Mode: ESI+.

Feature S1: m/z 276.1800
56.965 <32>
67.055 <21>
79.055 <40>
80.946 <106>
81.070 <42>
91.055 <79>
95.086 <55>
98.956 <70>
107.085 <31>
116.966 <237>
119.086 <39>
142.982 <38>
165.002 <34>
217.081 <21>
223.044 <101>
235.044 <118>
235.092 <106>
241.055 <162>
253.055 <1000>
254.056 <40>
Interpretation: Small ions: 95.086 C7H11+, 91.055 C7H7+. No confident formula. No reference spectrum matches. Eluted at 248 s.

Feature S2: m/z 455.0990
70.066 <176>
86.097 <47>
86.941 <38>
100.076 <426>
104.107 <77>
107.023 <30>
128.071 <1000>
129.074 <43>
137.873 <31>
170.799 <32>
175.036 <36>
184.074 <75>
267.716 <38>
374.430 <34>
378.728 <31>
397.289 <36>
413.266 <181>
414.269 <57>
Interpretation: Small ions: 104.107 C5H14NO+, 70.066 C4H8N+. Commonly read as 70.066 (proline immonium), though other structures fit. No confident formula. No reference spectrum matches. Eluted at 244 s.

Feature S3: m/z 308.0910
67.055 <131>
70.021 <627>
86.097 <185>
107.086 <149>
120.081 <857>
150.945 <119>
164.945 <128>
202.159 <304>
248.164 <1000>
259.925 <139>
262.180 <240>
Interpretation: Small ions: 107.086 C8H11+, 86.097 C5H12N+, 67.055 C5H7+. Commonly read as 86.097 (leucine or isoleucine immonium), though other structures fit. No confident formula. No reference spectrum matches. Eluted at 250 s.

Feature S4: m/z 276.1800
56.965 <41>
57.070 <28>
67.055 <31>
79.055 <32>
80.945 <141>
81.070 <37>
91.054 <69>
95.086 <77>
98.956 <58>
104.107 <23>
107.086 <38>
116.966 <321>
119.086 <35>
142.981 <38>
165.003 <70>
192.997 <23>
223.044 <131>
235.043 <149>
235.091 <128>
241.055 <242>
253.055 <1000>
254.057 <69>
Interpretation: Best ion formula, uncertain: C13H26NO5+. The call may need more than this one scan. Much of the strong signal is not assigned to this ion. Eluted at 243 s.

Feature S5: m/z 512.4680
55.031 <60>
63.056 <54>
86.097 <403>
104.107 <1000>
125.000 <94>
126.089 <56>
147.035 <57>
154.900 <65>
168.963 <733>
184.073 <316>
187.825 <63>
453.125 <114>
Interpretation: Small ions: 104.107 C5H14NO+, 86.097 C5H12N+. Commonly read as 104.107 (choline), though other structures fit. No confident formula. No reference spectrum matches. Eluted at 243 s.

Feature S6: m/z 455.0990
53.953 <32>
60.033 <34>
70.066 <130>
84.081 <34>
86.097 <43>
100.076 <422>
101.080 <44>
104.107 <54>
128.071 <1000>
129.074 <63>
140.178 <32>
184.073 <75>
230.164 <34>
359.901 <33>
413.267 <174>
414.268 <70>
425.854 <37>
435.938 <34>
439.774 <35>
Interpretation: Small ions: 104.107 C5H14NO+, 70.066 C4H8N+. No confident formula. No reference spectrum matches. Eluted at 245 s.

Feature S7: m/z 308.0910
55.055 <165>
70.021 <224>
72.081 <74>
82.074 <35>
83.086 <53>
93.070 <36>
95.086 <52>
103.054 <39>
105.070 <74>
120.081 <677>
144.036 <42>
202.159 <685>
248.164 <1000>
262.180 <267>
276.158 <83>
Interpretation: Small ions: 105.070 C8H9+, 95.086 C7H11+, 83.086 C6H11+, 72.081 C4H10N+, 55.055 C4H7+. No confident formula. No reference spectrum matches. Eluted at 249 s.

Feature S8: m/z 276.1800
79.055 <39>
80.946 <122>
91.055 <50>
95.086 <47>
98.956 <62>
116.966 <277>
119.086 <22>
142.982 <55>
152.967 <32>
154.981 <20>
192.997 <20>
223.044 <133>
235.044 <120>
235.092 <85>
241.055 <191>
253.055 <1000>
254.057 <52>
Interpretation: Best ion formula, uncertain: C13H26NO5+. The call may need more than this one scan. Much of the strong signal is not assigned to this ion. Eluted at 247 s.

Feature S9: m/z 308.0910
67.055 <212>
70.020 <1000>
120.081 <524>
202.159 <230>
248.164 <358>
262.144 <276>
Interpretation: Small ions: 120.081 C8H10N+, 67.055 C5H7+. Commonly read as 120.081 (phenylalanine immonium), though other structures fit. No confident formula. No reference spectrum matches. Eluted at 239 s.

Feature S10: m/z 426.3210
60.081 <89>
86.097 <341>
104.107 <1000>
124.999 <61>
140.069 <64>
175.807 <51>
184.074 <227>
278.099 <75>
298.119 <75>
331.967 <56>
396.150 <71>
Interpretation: Small ions: 104.107 C5H14NO+, 86.097 C5H12N+, 60.081 C3H10N+. Commonly read as 104.107 (choline), though other structures fit. No confident formula. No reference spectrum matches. Eluted at 249 s.

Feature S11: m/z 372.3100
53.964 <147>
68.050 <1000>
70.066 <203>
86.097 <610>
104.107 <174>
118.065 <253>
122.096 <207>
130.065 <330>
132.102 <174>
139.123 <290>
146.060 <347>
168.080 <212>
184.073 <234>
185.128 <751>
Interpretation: Best ion formula, uncertain: C21H42NO4+. A better scan would help confirm this. Estimated probability 0.82. Eluted at 246 s.
Peak formulas, by exact mass: 68.050 C4H6N+ | 70.066 C4H8N+ | 86.097 C5H12N+ | 104.107 C5H14NO+ | 118.065 C8H8N+ | 122.096 C8H12N+ | 130.065 C9H8N+ | 132.102 C6H14NO2+

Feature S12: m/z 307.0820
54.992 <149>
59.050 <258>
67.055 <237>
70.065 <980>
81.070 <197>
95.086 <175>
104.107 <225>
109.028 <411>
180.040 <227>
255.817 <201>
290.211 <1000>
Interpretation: Best ion formula, uncertain: C16H11N4O3+. A better scan would help confirm this. Eluted at 244 s.

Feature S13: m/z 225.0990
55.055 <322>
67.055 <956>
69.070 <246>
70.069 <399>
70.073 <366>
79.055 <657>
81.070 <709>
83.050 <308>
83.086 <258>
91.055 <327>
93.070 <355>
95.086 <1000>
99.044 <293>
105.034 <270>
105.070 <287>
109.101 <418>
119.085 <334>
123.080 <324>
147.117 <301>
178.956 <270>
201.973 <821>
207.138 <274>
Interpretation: Small ions: 109.101 C8H13+, 95.086 C7H11+, 93.070 C7H9+, 91.055 C7H7+, 83.086 C6H11+, 81.070 C6H9+, 79.055 C6H7+, 69.070 C5H9+, 67.055 C5H7+, 55.055 C4H7+. Commonly read as 91.055 (benzyl or tropylium), though other structures fit. No confident formula. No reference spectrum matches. Eluted at 249 s.

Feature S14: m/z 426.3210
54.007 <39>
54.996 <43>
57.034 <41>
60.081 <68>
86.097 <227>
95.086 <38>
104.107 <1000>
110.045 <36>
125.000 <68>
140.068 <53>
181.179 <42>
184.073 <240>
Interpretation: Small ions: 104.107 C5H14NO+, 86.097 C5H12N+, 60.081 C3H10N+. Commonly read as 104.107 (choline), though other structures fit. No confident formula. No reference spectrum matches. Eluted at 250 s.

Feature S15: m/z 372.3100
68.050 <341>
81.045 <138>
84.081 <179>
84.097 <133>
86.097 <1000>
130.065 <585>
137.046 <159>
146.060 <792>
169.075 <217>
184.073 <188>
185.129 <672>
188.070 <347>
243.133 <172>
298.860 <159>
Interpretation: Best ion formula, uncertain: C21H42NO4+. A better scan would help confirm this. Eluted at 244 s.

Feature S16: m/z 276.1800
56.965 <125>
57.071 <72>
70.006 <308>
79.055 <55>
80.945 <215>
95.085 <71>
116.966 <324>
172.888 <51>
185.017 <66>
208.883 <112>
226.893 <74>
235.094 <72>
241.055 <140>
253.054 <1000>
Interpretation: Small ions: 79.055 C6H7+, 57.071 C4H9+. No confident formula. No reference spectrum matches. Eluted at 240 s.

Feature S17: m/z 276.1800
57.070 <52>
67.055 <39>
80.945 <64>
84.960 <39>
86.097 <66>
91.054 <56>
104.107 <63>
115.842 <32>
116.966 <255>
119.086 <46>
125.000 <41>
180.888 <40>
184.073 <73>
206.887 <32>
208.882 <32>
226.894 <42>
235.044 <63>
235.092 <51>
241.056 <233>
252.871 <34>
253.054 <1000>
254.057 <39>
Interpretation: Small ions: 104.107 C5H14NO+, 91.054 C7H7+, 86.097 C5H12N+, 57.070 C4H9+. No confident formula. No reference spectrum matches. Eluted at 241 s.

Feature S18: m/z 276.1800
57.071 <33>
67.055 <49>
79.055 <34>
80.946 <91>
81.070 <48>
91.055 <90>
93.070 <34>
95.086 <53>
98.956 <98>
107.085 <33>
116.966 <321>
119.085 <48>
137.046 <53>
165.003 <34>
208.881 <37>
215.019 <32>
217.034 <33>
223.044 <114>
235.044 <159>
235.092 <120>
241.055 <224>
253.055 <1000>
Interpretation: Best ion formula, uncertain: C13H26NO5+. The call may need more than this one scan. Much of the strong signal is not assigned to this ion. Eluted at 251 s.

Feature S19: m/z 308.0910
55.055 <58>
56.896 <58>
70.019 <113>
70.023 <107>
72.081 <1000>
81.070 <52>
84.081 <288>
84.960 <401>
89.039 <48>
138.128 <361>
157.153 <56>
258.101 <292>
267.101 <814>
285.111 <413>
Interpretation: Small ions: 84.081 C5H10N+, 81.070 C6H9+, 72.081 C4H10N+, 55.055 C4H7+. Commonly read as 84.081 (lysine or pipecolate immonium), though other structures fit. No confident formula. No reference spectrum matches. Eluted at 245 s.

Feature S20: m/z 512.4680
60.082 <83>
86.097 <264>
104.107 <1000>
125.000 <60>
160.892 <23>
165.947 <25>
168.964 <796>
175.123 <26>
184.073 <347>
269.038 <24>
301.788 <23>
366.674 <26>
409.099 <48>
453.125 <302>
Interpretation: Small ions: 104.107 C5H14NO+, 86.097 C5H12N+, 60.082 C3H10N+. Commonly read as 104.107 (choline), though other structures fit. No confident formula. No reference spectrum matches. Eluted at 241 s.

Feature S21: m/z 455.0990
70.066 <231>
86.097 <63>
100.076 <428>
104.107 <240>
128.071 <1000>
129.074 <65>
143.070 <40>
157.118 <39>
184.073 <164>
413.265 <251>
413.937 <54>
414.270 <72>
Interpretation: Small ions: 104.107 C5H14NO+, 86.097 C5H12N+, 70.066 C4H8N+. Commonly read as 104.107 (choline), 70.066 (proline immonium), though other structures fit. No confident formula. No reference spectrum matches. Eluted at 243 s.

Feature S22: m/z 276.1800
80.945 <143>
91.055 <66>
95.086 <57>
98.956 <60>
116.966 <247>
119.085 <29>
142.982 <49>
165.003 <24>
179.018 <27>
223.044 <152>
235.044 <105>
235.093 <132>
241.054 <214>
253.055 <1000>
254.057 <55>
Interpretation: Best ion formula, uncertain: C13H26NO5+. The call may need more than this one scan. Much of the strong signal is not assigned to this ion. Eluted at 249 s.

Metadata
Acquired on: Q Exactive
Preparation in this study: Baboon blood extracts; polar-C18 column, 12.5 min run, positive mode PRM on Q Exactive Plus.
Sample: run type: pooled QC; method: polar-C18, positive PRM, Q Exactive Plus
Data set: Massive UTEP BB Pos PRM 04192019
MassIVE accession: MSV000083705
